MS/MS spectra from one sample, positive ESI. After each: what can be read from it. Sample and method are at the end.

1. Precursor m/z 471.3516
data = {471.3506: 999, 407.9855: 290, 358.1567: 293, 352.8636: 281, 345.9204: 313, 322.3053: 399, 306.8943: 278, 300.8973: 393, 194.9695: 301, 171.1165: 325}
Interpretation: Ion formula probably C30H47O4+. A better scan would help confirm this. Retention 267 s.

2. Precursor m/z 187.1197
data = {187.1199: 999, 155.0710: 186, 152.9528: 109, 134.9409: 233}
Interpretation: Ion formula probably C10H16N2Na+. Another ion of the same compound would help confirm this. Retention 255 s.

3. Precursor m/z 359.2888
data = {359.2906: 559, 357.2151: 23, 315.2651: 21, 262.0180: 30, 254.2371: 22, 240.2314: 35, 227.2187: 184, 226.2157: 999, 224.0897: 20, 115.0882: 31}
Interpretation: C19H39N2O4+; most likely C19H38N2O4 as [M+H]+. No structure assigned. Confidence 0.71. Retention 289 s.
Possible structures for C19H38N2O4 [M+H]+ (probability): CCCCCCCCCCCC(=O)NCCN(CCO)C(C)C(=O)O (0.14); CCCCCCCCCCCC(=O)NCCN(CCO)CCC(=O)O (0.11); something else (0.75)
Fragment ions: 359.2906 C19H39N2O4+ (precursor); 226.2157 C14H28NO+ loss of C5H11NO3

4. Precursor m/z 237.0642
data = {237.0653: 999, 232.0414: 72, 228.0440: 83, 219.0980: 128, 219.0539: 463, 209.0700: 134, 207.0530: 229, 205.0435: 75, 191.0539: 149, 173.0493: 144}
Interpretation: Ion formula probably C14H9N2O2+. Possibly formed in the source. Retention 206 s.

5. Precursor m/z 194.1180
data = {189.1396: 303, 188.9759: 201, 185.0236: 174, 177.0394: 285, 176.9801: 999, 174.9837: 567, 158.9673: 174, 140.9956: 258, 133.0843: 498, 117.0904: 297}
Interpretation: Ion formula probably C11H16NO2+. A better scan would help confirm this. Much of the strong signal is not assigned to this ion. Retention 260 s.

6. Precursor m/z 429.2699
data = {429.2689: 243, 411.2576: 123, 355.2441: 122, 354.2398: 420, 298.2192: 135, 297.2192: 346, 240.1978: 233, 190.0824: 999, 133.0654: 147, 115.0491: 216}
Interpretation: Ion formula probably C20H37N4O6+. Confidence 0.59. Retention 287 s.
Fragment ions: 429.2689 C20H37N4O6+ (precursor); 411.2576 C20H35N4O5+ loss of H2O; 354.2398 C18H32N3O4+ loss of C2H5NO2; 297.2192 C16H29N2O3+ loss of C4H8N2O3; 240.1978 C14H26NO2+ loss of C6H11N3O4; 190.0824 C6H12N3O4+; 133.0654 C9H9O+; 115.0491 C4H7N2O2+

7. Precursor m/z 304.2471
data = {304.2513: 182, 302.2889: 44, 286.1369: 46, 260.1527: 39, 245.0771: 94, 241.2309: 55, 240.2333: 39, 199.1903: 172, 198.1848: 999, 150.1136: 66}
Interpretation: Formula candidates: C16H34NO4+, score 0.13. Retention 281 s.

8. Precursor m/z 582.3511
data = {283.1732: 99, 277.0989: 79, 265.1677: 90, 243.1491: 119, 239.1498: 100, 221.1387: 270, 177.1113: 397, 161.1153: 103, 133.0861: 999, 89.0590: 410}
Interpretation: Low-mass fragments fit 89.0590 C4H9O2+. Formula candidates: C27H52NO12+, score 0.19. Retention 216 s.

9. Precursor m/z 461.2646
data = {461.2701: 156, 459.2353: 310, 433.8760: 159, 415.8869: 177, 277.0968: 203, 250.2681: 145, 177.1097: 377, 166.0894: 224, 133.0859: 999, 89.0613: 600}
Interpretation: Low-mass fragments fit 89.0613 C4H9O2+. Retention 203 s.

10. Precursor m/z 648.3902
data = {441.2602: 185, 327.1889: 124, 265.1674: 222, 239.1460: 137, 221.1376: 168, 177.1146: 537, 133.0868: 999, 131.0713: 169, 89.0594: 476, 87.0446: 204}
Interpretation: Low-mass fragments fit 89.0594 C4H9O2+, 87.0446 C4H7O2+. Retention 222 s.

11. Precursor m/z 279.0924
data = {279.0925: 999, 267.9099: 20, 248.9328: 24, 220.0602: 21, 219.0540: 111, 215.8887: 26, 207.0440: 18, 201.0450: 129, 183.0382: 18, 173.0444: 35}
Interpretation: [M+H]+ of C18H15OP, probably Triphenylphosphine oxide, O=P(c1ccccc1)(c1ccccc1)c1ccccc1. Retention 271 s.

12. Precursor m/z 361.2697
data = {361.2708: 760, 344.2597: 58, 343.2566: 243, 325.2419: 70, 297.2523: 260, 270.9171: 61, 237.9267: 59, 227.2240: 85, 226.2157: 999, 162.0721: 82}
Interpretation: Neutral losses: H2O to 343.2566, CH2O2 + H2O to 297.2523. Formula candidates: C18H37N2O5+, score 0.55. If right, neutral C18H36N2O5, [M+H]+. Assuming C18H37N2O5+: assigned ions: 343.2566 C18H35N2O4+, 297.2523 C17H33N2O2+, 226.2157 C14H28NO+. Retention 267 s.

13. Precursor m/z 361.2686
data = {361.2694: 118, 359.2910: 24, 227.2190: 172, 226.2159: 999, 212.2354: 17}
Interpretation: C18H37N2O5+; most likely C18H36N2O5 as [M+H]+. No structure assigned. Confidence 0.72. Retention 292 s.
Possible structures for C18H36N2O5 [M+H]+ (probability): CCCCCCCCCCCC(=O)NCCN(CC(=O)O)C(O)CO (0.45); CCCCCCCCCCCC(=O)NCC[N+]([O-])(CCO)CC(=O)O (in silico) (0.04); something else (0.51)
Fragment ions: 361.2694 C18H37N2O5+ (precursor); 226.2159 C14H28NO+ loss of C4H9NO4

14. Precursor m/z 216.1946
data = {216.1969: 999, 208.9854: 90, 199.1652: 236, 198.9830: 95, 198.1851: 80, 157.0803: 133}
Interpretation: Ion formula probably C12H26NO2+. A better scan would help confirm this. Retention 275 s.

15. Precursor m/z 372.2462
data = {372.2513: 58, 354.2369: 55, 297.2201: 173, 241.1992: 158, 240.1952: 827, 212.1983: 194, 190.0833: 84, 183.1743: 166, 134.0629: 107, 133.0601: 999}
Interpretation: Likely CCCCCCCCCCCC(=O)NCC(=O)NCC(=O)NCC(=O)O or a close isomer (C18H33N3O5, [M+H]+). Confidence 0.72. Retention 293 s.
Possible structures for C18H33N3O5 [M+H]+ (probability): CCCCCCCCCCCC(=O)NCC(=O)NCC(=O)NCC(=O)O (0.72); something else (0.28)
Fragment ions: 372.2513 C18H34N3O5+ (precursor); 354.2369 C18H32N3O4+ loss of H2O; 297.2201 C16H29N2O3+ loss of C2H5NO2; 240.1952 C14H26NO2+ loss of C4H8N2O3; 190.0833 C6H12N3O4+ loss of C12H22O; 183.1743 C12H23O+ loss of C6H11N3O4; 133.0601 C4H9N2O3+

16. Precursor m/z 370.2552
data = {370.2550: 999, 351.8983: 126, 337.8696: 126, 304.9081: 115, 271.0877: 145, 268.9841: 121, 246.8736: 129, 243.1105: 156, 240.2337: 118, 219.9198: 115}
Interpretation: Composition C18H37NNaO5+; not identified further. Another ion of the same compound would help confirm this. Retention 285 s.

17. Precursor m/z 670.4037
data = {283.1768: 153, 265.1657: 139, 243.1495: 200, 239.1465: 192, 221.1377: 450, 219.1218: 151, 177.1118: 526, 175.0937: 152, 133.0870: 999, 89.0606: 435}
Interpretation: Ion formula probably C31H60NO14+. A better scan would help confirm this. Confidence 0.76. Retention 223 s.
Fragment ions: 283.1768 C12H27O7+; 265.1657 C12H25O6+; 239.1465 C10H23O6+; 221.1377 C10H21O5+; 219.1218 C10H19O5+; 177.1118 C8H17O4+; 133.0870 C6H13O3+; 89.0606 C4H9O2+

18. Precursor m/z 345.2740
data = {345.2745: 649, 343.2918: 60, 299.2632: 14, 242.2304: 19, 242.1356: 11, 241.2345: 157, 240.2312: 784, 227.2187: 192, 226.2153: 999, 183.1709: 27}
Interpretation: Ion formula probably C18H37N2O4+. Confidence 0.52. Retention 276 s.
Fragment ions: 345.2745 C18H37N2O4+ (precursor); 240.2312 C15H30NO+ loss of C3H7NO3; 226.2153 C14H28NO+ loss of C4H9NO3

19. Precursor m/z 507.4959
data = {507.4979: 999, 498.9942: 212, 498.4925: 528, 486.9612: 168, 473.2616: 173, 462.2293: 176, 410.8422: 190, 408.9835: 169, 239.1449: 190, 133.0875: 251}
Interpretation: No confident match or formula. Retention 259 s.

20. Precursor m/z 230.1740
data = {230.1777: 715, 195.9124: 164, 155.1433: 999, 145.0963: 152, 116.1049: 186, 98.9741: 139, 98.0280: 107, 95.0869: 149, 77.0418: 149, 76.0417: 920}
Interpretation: Ion formula probably C12H24NO3+. A better scan would help confirm this. Retention 282 s.

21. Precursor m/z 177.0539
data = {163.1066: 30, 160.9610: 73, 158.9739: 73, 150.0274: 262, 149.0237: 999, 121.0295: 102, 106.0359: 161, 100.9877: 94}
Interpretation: Neutral losses: C2H4 to 149.0237. Formula candidates: C10H9O3+, score 0.73. Assuming C10H9O3+: main product ions: 149.0237 C8H5O3+, 121.0295 C7H5O2+. Retention 283 s.

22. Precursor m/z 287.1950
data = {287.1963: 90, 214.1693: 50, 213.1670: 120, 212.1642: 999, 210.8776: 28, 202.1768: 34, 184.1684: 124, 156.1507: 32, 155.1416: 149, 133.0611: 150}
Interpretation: Neutral losses: C2H5NO2 to 212.1642. Formula candidates: C14H27N2O4+, score 0.09. Retention 265 s.

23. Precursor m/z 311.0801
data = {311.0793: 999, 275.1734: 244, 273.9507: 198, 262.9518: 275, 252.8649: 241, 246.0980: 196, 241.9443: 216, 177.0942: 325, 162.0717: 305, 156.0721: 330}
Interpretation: Composition C12H15N4O4S+; not identified further. A better scan would help confirm this. Retention 209 s.

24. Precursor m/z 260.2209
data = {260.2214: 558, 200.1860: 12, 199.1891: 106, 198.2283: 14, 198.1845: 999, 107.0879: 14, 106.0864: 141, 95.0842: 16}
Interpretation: [M+H]+ of C14H29NO3; best candidate, uncertain: N,N-bis(2-hydroxyethyl)decanamide, CCCCCCCCCC(=O)N(CCO)CCO. A better scan would help confirm this. Confidence 0.53. Retention 275 s.
Possible structures for C14H29NO3 [M+H]+ (probability): N,N-bis(2-hydroxyethyl)decanamide, CCCCCCCCCC(=O)N(CCO)CCO (0.53); something else (0.47)
Fragment ions: 260.2214 C14H30NO3+ (precursor); 198.1845 C12H24NO+ loss of C2H6O2; 106.0864 C4H12NO2+ loss of C10H18O

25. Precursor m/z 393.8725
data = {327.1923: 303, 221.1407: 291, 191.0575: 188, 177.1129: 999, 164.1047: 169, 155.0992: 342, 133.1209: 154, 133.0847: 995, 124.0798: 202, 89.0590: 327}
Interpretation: Low-mass fragments fit 133.1209 C7H17O2+, 89.0590 C4H9O2+. Retention 215 s.

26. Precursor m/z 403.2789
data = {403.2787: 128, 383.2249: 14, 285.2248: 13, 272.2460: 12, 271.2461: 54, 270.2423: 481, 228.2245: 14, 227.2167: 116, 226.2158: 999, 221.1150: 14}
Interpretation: Ion formula probably C20H39N2O6+. Likely class: Carboxylic acids and derivatives. Confidence 0.67. Retention 272 s.
Possible structures for C20H38N2O6 [M+H]+ (probability): CCCCCCCCCCCC(=O)N(CCO)CCN(CC(=O)O)CC(=O)O (0.28); CCCCCCCCCCCC(=O)NCCN(CCOCC(=O)O)CC(=O)O (0.10); something else (0.62)
Fragment ions: 403.2787 C20H39N2O6+ (precursor); 270.2423 C16H32NO2+ loss of C4H7NO4; 226.2158 C14H28NO+ loss of C6H11NO5

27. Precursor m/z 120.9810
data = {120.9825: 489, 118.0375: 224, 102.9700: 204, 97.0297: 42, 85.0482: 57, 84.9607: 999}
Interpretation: Reads as inorganic or metal-containing ion. A better scan would help confirm this. Confidence 0.66. Retention 253 s.

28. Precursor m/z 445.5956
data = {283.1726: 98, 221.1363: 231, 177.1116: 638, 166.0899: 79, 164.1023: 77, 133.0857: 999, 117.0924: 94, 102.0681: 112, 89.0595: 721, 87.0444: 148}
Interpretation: Low-mass fragments fit 89.0595 C4H9O2+, 87.0444 C4H7O2+. Retention 222 s.

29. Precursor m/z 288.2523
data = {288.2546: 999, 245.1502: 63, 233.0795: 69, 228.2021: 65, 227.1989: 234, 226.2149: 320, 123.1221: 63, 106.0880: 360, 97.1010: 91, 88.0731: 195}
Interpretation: [M+H]+ of C16H33NO3; a weak lead is Lauryl diethanolamide, CCCCCCCCCCCC(=O)N(CCO)CCO or something close to it. Retention 292 s.

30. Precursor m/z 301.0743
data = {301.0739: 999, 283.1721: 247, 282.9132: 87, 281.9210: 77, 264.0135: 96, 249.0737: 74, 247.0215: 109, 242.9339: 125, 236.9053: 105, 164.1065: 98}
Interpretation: Composition C18H15NaOP+; not identified further. Another ion of the same compound would help confirm this. Retention 271 s.

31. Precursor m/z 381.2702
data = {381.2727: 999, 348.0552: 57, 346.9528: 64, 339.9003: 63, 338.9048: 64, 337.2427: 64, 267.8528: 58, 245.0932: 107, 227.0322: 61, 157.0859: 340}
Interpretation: Ion formula probably C19H38N2NaO4+. Another ion of the same compound would help confirm this. Retention 290 s.

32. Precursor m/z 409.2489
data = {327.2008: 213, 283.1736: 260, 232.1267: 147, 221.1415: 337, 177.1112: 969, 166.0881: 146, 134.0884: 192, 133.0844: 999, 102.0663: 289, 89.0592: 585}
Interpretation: Low-mass fragments fit 89.0592 C4H9O2+. Retention 218 s.

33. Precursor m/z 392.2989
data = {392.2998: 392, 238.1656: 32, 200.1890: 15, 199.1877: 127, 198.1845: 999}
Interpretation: C20H42NO6+; most likely C20H41NO6 as [M+H]+. No structure assigned. Confidence 0.82. Retention 284 s.
Possible structures for C20H41NO6 [M+H]+ (probability): CCCCCCCCCC(=O)NCCOCCOCCOCCOCCO (in silico) (0.23); something else (0.77)
Fragment ions: 392.2998 C20H42NO6+ (precursor); 198.1845 C12H24NO+ loss of C8H18O5

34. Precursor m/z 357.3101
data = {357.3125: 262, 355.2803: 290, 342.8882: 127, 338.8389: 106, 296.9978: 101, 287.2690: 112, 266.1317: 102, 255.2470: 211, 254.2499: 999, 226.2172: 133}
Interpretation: Ion formula probably C20H41N2O3+. A better scan would help confirm this. Confidence 0.79. Retention 297 s.
Possible structures for C20H40N2O3 [M+H]+ (probability): carboxymethyl-dimethyl-[3-(tridecanoylamino)propyl]azanium, CCCCCCCCCCCCC(=O)NCCC[N+](C)(C)CC(=O)[O-] (0.36); something else (0.64)
Fragment ions: 357.3125 C20H41N2O3+ (precursor); 287.2690 C16H35N2O2+ loss of C4H6O; 254.2499 C16H32NO+ loss of C4H9NO2; 226.2172 C14H28NO+ loss of C6H13NO2

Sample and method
Organism or sample type: Homo sapiens
Instrument: maXis
Extract: ethanol-water 1:1
Material: facial skin swab
Clinical group: healthy
Method: C18 reverse phase, ESI positive, maXis
Dataset: Shiseido skin samples
MassIVE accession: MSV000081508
